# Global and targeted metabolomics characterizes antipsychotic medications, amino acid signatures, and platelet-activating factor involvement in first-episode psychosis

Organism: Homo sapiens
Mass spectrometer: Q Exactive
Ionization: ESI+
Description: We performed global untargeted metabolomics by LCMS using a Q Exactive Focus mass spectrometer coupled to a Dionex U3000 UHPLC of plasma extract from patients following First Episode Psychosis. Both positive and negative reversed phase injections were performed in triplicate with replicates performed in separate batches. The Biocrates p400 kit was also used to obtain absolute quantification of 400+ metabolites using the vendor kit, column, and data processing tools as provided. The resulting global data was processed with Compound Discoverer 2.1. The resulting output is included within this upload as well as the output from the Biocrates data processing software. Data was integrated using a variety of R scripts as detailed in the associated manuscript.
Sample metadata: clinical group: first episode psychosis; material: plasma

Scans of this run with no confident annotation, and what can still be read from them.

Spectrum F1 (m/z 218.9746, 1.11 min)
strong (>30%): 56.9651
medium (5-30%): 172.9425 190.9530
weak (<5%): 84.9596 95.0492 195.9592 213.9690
Reads as inorganic or metal-containing ion. Confidence 0.80.

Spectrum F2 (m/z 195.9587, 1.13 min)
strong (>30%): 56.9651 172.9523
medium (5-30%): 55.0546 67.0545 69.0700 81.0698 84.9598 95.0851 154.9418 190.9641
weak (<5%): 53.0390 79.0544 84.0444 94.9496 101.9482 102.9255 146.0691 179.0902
Reads as inorganic or metal-containing ion. Confidence 0.80.

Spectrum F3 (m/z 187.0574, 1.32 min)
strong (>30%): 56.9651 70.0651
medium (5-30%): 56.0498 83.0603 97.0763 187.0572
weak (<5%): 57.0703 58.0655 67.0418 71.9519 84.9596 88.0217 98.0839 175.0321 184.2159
Small ions: 83.0603 C4H7N2+, 56.0498 C3H6N+.
